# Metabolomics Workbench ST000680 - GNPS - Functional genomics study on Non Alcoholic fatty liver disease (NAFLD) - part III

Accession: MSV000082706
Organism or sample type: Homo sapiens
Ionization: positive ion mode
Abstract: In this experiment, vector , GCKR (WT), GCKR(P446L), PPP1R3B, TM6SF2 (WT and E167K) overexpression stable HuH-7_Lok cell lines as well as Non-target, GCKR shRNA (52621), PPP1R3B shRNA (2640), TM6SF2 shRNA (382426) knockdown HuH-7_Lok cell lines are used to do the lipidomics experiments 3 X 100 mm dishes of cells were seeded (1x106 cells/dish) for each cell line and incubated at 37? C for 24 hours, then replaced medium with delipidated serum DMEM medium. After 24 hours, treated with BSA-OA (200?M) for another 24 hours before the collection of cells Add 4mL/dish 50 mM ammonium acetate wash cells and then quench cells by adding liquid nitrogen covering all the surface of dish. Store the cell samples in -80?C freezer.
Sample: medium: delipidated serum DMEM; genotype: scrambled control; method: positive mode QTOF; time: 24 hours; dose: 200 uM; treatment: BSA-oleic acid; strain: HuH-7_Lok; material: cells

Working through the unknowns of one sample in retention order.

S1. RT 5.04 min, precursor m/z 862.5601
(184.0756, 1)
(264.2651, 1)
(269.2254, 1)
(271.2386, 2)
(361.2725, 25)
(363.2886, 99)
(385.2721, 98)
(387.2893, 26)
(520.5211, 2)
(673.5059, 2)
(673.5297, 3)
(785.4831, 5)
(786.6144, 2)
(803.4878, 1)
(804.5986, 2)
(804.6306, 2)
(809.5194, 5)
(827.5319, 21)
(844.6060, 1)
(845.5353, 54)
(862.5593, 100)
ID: Best ion formula, uncertain: C48H81NO10P+.
Peak formulas, by exact mass: m/z 361.2725 C23H37O3+; m/z 363.2886 C23H39O3+; m/z 387.2893 C25H39O3+; m/z 845.5353 C48H78O10P+ loss of NH3; m/z 862.5593 precursor

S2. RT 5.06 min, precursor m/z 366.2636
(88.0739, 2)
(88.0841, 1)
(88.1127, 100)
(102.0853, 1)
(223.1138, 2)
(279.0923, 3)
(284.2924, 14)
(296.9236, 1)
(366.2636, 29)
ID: Best ion formula, uncertain: C21H36NO4+. This scan alone may not settle the call. Confidence 0.81.
Peak formulas, by exact mass: m/z 88.1127 C5H14N+; m/z 366.2636 precursor

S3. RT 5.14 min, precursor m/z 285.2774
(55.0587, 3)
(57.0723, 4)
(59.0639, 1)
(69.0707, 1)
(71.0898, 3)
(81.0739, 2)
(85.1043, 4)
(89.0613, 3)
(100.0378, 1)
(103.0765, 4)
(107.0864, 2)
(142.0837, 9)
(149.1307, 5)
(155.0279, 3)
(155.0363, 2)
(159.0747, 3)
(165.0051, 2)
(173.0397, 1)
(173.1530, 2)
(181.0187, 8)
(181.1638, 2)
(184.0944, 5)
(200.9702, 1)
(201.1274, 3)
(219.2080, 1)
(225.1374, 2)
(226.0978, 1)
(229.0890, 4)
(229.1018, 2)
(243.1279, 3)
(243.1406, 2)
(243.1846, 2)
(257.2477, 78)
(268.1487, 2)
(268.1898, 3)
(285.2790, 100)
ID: [M+H]+ of C18H36O2; a weak lead is ethyl hexadecanoate, CCCCCCCCCCCCCCCC(=O)OCC or something close to it. Class: Fatty Acyls. This scan alone may not settle the call. Confidence 0.52.
Ranked candidates for C18H36O2 [M+H]+: ethyl hexadecanoate, CCCCCCCCCCCCCCCC(=O)OCC (0.18); stearic acid, CCCCCCCCCCCCCCCCCC(=O)O (0.12); none of these (0.70)
Peak formulas, by exact mass: m/z 257.2477 C16H33O2+ loss of C2H4; m/z 285.2790 precursor

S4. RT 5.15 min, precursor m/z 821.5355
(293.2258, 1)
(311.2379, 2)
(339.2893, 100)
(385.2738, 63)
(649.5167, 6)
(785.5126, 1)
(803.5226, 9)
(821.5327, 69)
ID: Best ion formula, uncertain: C46H78O10P+.
Peak formulas, by exact mass: m/z 339.2893 C21H39O3+; m/z 385.2738 C25H37O3+; m/z 803.5226 C46H76O9P+ loss of H2O; m/z 821.5327 precursor

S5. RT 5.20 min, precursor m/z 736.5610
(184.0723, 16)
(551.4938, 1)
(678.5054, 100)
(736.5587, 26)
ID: Best ion formula, uncertain: C44H71N7NaO+. This scan alone may not settle the call. Confidence 0.79.
Peak formulas, by exact mass: m/z 184.0723 C10H11NNaO+; m/z 678.5054 C42H65N5NaO+ loss of C2H6N2; m/z 736.5587 precursor

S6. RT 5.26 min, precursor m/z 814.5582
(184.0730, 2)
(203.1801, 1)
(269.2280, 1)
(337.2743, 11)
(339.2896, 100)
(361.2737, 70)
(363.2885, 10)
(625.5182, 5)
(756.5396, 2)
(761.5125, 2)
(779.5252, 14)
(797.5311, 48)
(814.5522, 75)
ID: Precursor loses NH3 to 797.5311, H2O + NH3 to 779.5252.

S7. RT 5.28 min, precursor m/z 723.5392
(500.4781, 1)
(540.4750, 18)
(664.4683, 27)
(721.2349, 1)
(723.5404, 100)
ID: Tentatively the lipid SM 34:2;O2 (C39H77N2O6P, [M+Na]+). Confidence 0.55.
Peak formulas, by exact mass: m/z 664.4683 C36H68NNaO6P+ loss of C3H9N; m/z 723.5404 precursor

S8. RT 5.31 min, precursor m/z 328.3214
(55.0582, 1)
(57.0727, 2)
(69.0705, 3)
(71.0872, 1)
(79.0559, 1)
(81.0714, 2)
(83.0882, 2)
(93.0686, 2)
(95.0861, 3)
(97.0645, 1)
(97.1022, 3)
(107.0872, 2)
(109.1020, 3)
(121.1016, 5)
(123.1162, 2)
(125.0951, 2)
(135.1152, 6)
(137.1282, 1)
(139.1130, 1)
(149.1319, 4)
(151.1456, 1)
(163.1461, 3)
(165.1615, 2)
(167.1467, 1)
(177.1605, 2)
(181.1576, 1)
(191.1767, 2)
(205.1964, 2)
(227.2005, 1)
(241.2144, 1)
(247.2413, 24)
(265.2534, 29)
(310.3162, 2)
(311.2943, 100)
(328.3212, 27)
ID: Probably FA 18:1 ethyl ester, C20H38O2, as [M+NH4]+. Confidence 0.72.
Peak formulas, by exact mass: m/z 121.1016 C9H13+; m/z 149.1319 C11H17+; m/z 247.2413 C18H31+ loss of C2H11NO2; m/z 265.2534 C18H33O+ loss of C2H9NO; m/z 311.2943 C20H39O2+ loss of NH3; m/z 328.3212 precursor

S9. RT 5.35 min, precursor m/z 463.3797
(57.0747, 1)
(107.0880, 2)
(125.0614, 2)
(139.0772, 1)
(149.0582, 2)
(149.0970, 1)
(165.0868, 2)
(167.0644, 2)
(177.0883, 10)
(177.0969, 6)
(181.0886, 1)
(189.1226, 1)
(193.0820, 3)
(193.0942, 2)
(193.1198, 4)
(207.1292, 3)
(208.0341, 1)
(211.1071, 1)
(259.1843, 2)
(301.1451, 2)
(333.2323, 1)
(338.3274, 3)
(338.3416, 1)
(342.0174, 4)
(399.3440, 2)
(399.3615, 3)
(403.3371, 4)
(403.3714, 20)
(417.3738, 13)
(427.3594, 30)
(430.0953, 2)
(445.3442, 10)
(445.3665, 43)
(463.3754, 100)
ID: Ion formula C29H51O4+; adduct and structure open. This scan alone may not settle the call.

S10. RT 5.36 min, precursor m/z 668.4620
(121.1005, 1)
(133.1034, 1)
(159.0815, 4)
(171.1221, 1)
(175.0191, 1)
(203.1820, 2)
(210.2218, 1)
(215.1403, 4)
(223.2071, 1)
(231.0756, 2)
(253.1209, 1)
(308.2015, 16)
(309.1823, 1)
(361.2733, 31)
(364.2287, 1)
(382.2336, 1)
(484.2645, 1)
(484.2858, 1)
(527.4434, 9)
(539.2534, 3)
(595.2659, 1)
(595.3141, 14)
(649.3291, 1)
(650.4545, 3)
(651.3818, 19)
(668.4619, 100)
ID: Tentatively the lipid PE O-32:5 (C37H66NO7P, [M+H]+). Confidence 0.54.
Peak formulas, by exact mass: m/z 308.2015 C21H26NO+; m/z 361.2733 C23H37O3+; m/z 527.4434 C35H59O3+; m/z 650.4545 C37H65NO6P+ loss of H2O; m/z 668.4619 precursor

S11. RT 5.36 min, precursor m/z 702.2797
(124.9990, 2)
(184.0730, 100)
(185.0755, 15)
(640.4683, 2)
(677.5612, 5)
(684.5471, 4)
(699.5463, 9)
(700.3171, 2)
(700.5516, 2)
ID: Formula candidates: C38H44ClF3NO6+ (57% of fragment height). If right, neutral C38H43ClF3NO6, [M+H]+.

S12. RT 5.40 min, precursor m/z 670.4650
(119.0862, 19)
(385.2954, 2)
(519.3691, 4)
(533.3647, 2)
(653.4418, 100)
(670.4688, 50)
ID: Likely formula C40H60O7 ([M+NH4]+, ion C40H64NO7+). Confidence 0.79.
Ranked candidates for C40H60O7 [M+NH4]+: CCCCCCCCCCCCCCCCCC(=O)OCC(O)C1OC(c2ccc(C)cc2)OC2COC(c3ccc(C)cc3)OC21 (0.30); CCCCCCCCCCCCCCCCCC(=O)OCC(O)C1OC(c2ccc(C)c(C)c2)OC2COC(c3ccccc3)OC21 (in silico) (0.03); CCCCCCCCCCCCCCCC(=O)OCC(O)C1OC(c2ccc(CC)cc2)OC2COC(c3ccc(CC)cc3)OC21 (in silico) (0.03); none of these (0.64)
Peak formulas, by exact mass: m/z 119.0862 C9H11+; m/z 519.3691 C31H51O6+; m/z 653.4418 C40H61O7+ loss of NH3; m/z 670.4688 precursor

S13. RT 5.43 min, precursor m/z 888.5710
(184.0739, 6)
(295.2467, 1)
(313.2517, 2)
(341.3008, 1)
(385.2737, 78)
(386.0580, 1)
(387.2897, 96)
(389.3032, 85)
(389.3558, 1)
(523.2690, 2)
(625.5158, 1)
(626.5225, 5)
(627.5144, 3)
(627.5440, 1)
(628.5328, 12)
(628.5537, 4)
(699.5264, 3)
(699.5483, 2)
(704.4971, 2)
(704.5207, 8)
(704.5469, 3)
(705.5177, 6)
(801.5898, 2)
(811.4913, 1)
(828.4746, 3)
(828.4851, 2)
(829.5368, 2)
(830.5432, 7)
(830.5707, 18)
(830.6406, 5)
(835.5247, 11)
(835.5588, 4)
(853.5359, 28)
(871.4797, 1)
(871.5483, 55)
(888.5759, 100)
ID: Best ion formula, uncertain: C50H83NO10P+.
Peak formulas, by exact mass: m/z 184.0739 C5H15NO4P+; m/z 385.2737 C25H37O3+; m/z 387.2897 C25H39O3+; m/z 389.3032 C25H41O3+; m/z 628.5537 C37H74NO6+; m/z 830.5707 C48H81NO8P+ loss of C2H2O2; m/z 835.5247 C50H76O8P+ loss of 2 H2O + NH3; m/z 853.5359 C50H78O9P+ loss of H2O + NH3; m/z 871.5483 C50H80O10P+ loss of NH3; m/z 888.5759 precursor

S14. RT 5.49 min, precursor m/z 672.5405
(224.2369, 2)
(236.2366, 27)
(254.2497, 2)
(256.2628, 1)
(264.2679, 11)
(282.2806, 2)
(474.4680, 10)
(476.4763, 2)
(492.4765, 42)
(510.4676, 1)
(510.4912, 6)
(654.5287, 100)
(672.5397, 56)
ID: Probably HexCer 32:1;O2, C38H73NO8, as [M+H]+. Confidence 0.78.
Peak formulas, by exact mass: m/z 236.2366 C16H30N+; m/z 264.2679 C18H34N+; m/z 474.4680 C32H60NO+; m/z 492.4765 C32H62NO2+; m/z 654.5287 C38H72NO7+ loss of H2O; m/z 672.5397 precursor

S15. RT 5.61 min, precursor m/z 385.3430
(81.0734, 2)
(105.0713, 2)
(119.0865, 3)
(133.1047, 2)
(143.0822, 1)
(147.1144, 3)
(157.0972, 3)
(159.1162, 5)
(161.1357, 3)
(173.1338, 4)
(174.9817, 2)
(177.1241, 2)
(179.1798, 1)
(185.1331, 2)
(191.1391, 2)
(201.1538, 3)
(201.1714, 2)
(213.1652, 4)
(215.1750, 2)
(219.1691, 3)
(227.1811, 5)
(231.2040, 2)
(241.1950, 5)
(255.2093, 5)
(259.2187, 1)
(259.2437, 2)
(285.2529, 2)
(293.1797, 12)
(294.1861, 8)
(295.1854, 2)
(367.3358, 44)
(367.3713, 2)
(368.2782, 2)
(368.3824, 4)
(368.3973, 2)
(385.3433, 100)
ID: Fragments with one fitting formula: 159.1162 C12H15+, 157.0972 C7H13N2O2+.

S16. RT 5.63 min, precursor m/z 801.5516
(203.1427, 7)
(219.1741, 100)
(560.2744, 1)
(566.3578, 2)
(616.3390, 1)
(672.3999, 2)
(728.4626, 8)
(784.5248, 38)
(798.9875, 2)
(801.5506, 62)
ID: Tentatively Irganox 3114, CC(C)(C)c1cc(Cn2c(=O)n(Cc3cc(C(C)(C)C)c(O)c(C(C)(C)C)c3)c(=O)n(Cc3cc(C(C)(C)C)c(O)c(C(C)(C)C)c3)c2=O)cc(C(C)(C)C)c1O (C48H69N3O6, [M+NH4]+). Class: Benzene and substituted derivatives. Confidence 0.66.
Ranked candidates for C48H69N3O6 [M+NH4]+: Irganox 3114, CC(C)(C)c1cc(Cn2c(=O)n(Cc3cc(C(C)(C)C)c(O)c(C(C)(C)C)c3)c(=O)n(Cc3cc(C(C)(C)C)c(O)c(C(C)(C)C)c3)c2=O)cc(C(C)(C)C)c1O (0.66); none of these (0.34)
Peak formulas, by exact mass: m/z 203.1427 C14H19O+; m/z 219.1741 C15H23O+; m/z 728.4626 C44H62N3O6+ loss of C4H11N; m/z 784.5248 C48H70N3O6+ loss of NH3; m/z 801.5506 precursor
